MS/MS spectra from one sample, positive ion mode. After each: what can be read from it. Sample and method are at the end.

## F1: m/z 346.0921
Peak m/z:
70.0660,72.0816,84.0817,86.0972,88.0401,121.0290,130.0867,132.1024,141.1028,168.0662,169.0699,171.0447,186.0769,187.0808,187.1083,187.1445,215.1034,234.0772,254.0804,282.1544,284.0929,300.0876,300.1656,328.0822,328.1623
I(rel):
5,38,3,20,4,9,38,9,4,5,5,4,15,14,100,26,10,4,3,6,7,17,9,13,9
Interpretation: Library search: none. No formula scored well. Mass differences fit H2O to 328.0822, CH2O2 to 300.0876. Small ions: 168.0662 C8H10NO3+, 132.1024 C6H14NO2+, 130.0867 C6H12NO2+, 86.0972 C5H12N+, 72.0816 C4H10N+, 70.0660 C4H8N+. Retention 453 s.

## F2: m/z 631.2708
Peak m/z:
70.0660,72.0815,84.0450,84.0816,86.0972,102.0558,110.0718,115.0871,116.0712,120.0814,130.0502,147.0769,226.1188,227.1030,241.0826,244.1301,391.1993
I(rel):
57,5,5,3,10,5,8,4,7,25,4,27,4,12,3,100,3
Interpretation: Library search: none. No formula scored well. Small ions: 147.0769 C5H11N2O3+, 120.0814 C8H10N+, 116.0712 C5H10NO2+, 110.0718 C5H8N3+, 86.0972 C5H12N+, 84.0450 C4H6NO+, 70.0660 C4H8N+. Retention 453 s.

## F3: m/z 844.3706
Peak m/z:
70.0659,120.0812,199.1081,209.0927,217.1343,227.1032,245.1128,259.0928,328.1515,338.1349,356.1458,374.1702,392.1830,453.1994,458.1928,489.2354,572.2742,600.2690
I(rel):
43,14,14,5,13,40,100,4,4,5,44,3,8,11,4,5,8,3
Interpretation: Tentative composition C39H54N7O14+. Estimated probability 0.53. Retention 453 s.
Peak formulas, by exact mass: 392.1830 C19H26N3O6+ | 245.1128 C8H15N5O4+• | 227.1032 C10H15N2O4+ | 217.1343 C13H17N2O+ | 209.0927 C10H13N2O3+ | 199.1081 C9H15N2O3+ | 120.0812 C8H10N+ | 70.0659 C4H8N+

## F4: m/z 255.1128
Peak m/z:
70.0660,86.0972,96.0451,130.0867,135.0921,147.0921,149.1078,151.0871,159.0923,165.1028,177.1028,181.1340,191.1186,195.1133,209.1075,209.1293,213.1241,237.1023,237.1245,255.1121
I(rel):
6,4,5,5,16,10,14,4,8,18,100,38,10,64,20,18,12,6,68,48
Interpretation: The ion is C15H15N2O2+. Another ion of the same compound would help confirm this. Retention 453 s.

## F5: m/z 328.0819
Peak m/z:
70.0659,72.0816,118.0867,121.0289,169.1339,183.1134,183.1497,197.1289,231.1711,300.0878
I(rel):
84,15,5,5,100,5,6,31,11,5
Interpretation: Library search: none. No formula scored well. Small ions: 118.0867 C5H12NO2+, 72.0816 C4H10N+, 70.0659 C4H8N+. Retention 452 s.

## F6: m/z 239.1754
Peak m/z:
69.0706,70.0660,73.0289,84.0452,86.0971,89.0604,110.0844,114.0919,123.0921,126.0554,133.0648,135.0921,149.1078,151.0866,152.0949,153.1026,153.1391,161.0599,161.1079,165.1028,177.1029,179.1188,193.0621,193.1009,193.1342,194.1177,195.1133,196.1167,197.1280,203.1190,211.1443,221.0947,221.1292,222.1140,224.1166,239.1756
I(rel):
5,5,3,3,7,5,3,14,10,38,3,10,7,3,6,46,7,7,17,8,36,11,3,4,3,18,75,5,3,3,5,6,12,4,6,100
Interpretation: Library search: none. Ranked ion formulas (unconfirmed): C13H23N2O2+ (86% of fragment height). Top candidate: [M+H]+ of C13H22N2O2. Assuming C13H23N2O2+: main product ions: 211.1443 C11H19N2O2+, 195.1133 C10H15N2O2+, 194.1177 C11H16NO2+, 179.1188 C10H15N2O+, 177.1029 C10H13N2O+, 165.1028 C9H13N2O+, 161.1079 C10H13N2+, 153.1391 C9H17N2+, 153.1026 C8H13N2O+, 151.0866 C8H11N2O+, 149.1078 C9H13N2+, 135.0921 C8H11N2+, 126.0554 C6H8NO2+, 123.0921 C7H11N2+, 114.0919 C6H12NO+, 86.0971 C5H12N+, 84.0452 C4H6NO+, 70.0660 C4H8N+, 69.0706 C5H9+. Mass differences fit C2H7N to 194.1177. Retention 453 s.

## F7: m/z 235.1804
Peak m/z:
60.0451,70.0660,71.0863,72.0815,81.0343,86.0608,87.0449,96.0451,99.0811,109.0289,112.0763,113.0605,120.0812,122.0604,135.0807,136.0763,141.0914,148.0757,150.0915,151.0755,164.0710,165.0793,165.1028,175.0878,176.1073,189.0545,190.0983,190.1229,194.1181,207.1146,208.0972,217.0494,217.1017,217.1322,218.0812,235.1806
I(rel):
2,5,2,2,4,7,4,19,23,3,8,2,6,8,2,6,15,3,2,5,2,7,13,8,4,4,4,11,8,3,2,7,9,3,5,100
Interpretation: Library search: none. No formula scored well. Mass differences fit C2H7N to 190.1229, C3H9N to 176.1073. Small ions: 165.1028 C9H13N2O+, 136.0763 C8H10NO+, 135.0807 C9H11O+, 122.0604 C7H8NO+, 120.0812 C8H10N+, 112.0763 C6H10NO+, 99.0811 C6H11O+, 96.0451 C5H6NO+, 86.0608 C4H8NO+, 81.0343 C5H5O+, 72.0815 C4H10N+, 71.0863 C5H11+, 70.0660 C4H8N+, 60.0451 C2H6NO+. Retention 453 s.

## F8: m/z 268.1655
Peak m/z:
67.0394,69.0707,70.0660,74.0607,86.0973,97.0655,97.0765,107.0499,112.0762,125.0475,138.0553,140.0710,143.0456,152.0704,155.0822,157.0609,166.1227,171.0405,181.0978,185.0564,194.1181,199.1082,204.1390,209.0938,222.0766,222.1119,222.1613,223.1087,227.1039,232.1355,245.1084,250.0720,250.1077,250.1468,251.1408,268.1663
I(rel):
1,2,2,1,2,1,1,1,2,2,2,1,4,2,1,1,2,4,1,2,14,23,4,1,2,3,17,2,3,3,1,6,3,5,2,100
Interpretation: C13H22N3O3+; most likely C13H21N3O3 as [M+H]+. No structure assigned. Estimated probability 0.84. Retention 453 s.
Peak formulas, by exact mass: 268.1663 precursor | 251.1408 C13H19N2O3+ loss of NH3 | 223.1087 C11H15N2O3+ loss of C2H7N | 222.1613 C12H20N3O+ loss of CH2O2 | 209.0938 C10H13N2O3+ loss of C3H9N | 199.1082 C9H15N2O3+ loss of C4H7N | 194.1181 C11H16NO2+ loss of C2H6N2O | 181.0978 C9H13N2O2+ loss of C4H9NO | 166.1227 C10H16NO+ | 157.0609 C6H9N2O3+ | 155.0822 C7H11N2O2+ | 152.0704 C8H10NO2+ | 143.0456 C5H7N2O3+ | 140.0710 C7H10NO2+ | 138.0553 C7H8NO2+ | 112.0762 C6H10NO+ | 107.0499 C7H7O+ | 97.0765 C5H9N2+ | 97.0655 C6H9O+ | 86.0973 C5H12N+ | 74.0607 C3H8NO+ | 70.0660 C4H8N+ | 69.0707 C5H9+

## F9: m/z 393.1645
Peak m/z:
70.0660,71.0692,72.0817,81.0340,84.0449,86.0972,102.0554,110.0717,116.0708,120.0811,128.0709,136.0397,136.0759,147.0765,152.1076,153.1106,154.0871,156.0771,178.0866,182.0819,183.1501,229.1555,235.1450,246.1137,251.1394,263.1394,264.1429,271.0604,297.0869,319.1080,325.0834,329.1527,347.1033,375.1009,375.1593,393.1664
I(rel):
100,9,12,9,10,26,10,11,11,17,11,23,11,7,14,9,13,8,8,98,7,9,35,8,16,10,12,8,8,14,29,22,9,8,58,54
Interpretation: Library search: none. No formula scored well. Small ions: 156.0771 C6H10N3O2+, 154.0871 C8H12NO2+, 152.1076 C9H14NO+, 128.0709 C6H10NO2+, 120.0811 C8H10N+, 116.0708 C5H10NO2+, 110.0717 C5H8N3+, 102.0554 C4H8NO2+, 86.0972 C5H12N+, 84.0449 C4H6NO+, 81.0340 C5H5O+, 72.0817 C4H10N+, 70.0660 C4H8N+. Retention 452 s.

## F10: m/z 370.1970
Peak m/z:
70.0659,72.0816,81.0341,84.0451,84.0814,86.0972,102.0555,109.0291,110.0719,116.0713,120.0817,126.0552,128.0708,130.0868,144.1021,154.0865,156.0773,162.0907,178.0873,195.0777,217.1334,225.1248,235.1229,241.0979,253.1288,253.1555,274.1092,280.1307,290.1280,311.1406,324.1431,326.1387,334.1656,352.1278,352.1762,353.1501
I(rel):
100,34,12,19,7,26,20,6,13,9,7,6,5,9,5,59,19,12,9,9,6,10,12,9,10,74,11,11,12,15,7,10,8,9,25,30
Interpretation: Tentative composition C17H28N3O6+. Estimated probability 0.51. Retention 453 s.
Peak formulas, by exact mass: 290.1280 C15H18N2O4+• | 280.1307 C13H18N3O4+ loss of C4H10O2 | 274.1092 C15H16NO4+ loss of C2H12N2O2 | 253.1555 C13H21N2O3+ | 241.0979 C14H13N2O2+ | 225.1248 C11H17N2O3+ | 195.0777 C9H11N2O3+ | 178.0873 C10H12NO2+ | 156.0773 C6H10N3O2+ | 154.0865 C8H12NO2+ | 144.1021 C7H14NO2+ | 130.0868 C6H12NO2+ | 128.0708 C6H10NO2+ | 126.0552 C6H8NO2+ | 120.0817 C8H10N+ | 116.0713 C5H10NO2+ | 110.0719 C5H8N3+ | 109.0291 C6H5O2+ | 102.0555 C4H8NO2+ | 86.0972 C5H12N+ | 84.0814 C5H10N+ | 84.0451 C4H6NO+ | 81.0341 C5H5O+ | 72.0816 C4H10N+ | 70.0659 C4H8N+

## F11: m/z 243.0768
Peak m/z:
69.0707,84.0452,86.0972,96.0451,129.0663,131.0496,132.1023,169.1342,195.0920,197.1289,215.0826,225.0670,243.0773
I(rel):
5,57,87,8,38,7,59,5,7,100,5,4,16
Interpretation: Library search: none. No formula scored well. Small ions: 96.0451 C5H6NO+, 84.0452 C4H6NO+. Retention 452 s.

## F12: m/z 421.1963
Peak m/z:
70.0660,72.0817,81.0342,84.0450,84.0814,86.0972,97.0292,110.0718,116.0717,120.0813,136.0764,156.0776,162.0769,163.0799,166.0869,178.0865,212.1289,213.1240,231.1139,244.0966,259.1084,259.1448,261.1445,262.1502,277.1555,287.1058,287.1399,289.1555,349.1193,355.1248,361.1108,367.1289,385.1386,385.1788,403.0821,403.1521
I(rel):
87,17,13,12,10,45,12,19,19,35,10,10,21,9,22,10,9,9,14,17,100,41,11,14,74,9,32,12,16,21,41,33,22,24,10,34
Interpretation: Tentative composition C19H30N2NaO7+. Another ion of the same compound would help confirm this. Estimated probability 0.53. Retention 452 s.
Peak formulas, by exact mass: 289.1555 C16H21N2O3+ | 287.1399 C16H19N2O3+ | 277.1555 C15H21N2O3+ | 259.1448 C15H19N2O2+ | 244.0966 C12H15NNaO3+ | 231.1139 C13H15N2O2+ | 213.1240 C10H17N2O3+ | 212.1289 C11H18NO3+ | 178.0865 C10H12NO2+ | 166.0869 C9H12NO2+ | 162.0769 C6H12NO4+ | 136.0764 C8H10NO+ | 120.0813 C8H10N+ | 116.0717 C5H10NO2+ | 97.0292 C5H5O2+ | 86.0972 C5H12N+ | 84.0814 C5H10N+ | 84.0450 C4H6NO+ | 81.0342 C5H5O+ | 72.0817 C4H10N+ | 70.0660 C4H8N+

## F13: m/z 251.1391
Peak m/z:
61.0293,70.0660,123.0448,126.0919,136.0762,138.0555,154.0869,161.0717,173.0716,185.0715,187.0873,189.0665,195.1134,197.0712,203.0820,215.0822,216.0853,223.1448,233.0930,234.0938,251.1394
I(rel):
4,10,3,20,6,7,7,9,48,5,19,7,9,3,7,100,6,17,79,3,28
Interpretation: Tentative composition C13H19N2O3+. Possibly formed in the source. Retention 452 s.

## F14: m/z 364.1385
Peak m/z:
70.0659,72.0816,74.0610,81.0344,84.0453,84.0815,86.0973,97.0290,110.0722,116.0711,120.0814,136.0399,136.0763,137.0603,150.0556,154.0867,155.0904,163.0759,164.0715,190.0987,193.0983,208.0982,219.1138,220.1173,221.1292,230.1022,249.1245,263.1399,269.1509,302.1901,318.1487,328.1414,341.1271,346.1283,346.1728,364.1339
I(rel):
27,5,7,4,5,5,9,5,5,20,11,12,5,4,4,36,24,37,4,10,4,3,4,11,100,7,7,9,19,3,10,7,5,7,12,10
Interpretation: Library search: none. No formula scored well. Small ions: 154.0867 C8H12NO2+, 136.0763 C8H10NO+, 120.0814 C8H10N+, 116.0711 C5H10NO2+, 97.0290 C5H5O2+, 86.0973 C5H12N+, 74.0610 C3H8NO+, 70.0659 C4H8N+. Retention 453 s.

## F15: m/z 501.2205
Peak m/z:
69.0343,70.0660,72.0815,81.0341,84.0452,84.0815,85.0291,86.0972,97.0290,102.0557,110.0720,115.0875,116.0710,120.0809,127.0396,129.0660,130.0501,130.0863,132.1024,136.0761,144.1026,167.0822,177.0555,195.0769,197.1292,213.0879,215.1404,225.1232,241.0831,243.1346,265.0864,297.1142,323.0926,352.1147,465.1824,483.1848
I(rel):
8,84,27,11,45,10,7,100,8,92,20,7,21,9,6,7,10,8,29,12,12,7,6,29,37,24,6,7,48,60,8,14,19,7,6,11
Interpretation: C21H33N4O10+; most likely C21H32N4O10 as [M+H]+. No structure assigned. Estimated probability 0.85. Retention 452 s.
Peak formulas, by exact mass: 352.1147 C15H18N3O7+ | 323.0926 C19H15O5+ | 297.1142 C18H17O4+ | 265.0864 C17H13O3+ | 243.1346 C11H19N2O4+ | 241.0831 C10H13N2O5+ | 215.1404 C10H19N2O3+ | 213.0879 C9H13N2O4+ | 197.1292 C10H17N2O2+ | 195.0769 C9H11N2O3+ | 177.0555 C10H9O3+ | 167.0822 C8H11N2O2+ | 144.1026 C7H14NO2+ | 136.0761 C8H10NO+ | 132.1024 C6H14NO2+ | 130.0863 C6H12NO2+ | 130.0501 C5H8NO3+ | 129.0660 C5H9N2O2+ | 127.0396 C6H7O3+ | 120.0809 C8H10N+ | 116.0710 C5H10NO2+ | 115.0875 C5H11N2O+ | 110.0720 C5H8N3+ | 102.0557 C4H8NO2+ | 97.0290 C5H5O2+ | 86.0972 C5H12N+ | 85.0291 C4H5O2+ | 84.0815 C5H10N+ | 84.0452 C4H6NO+ | 81.0341 C5H5O+ | 72.0815 C4H10N+ | 70.0660 C4H8N+ | 69.0343 C4H5O+

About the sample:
Source given for the study: cereal vinegar sediment (food)
Acquired on: Q Exactive HF-X
Material: cereal vinegar sediment
Method: positive mode, HSS T3, Q Exactive HF-X
Extract: 80% methanol
Project: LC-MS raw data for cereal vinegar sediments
Tags: cereal vinegar sediment, LC-MS
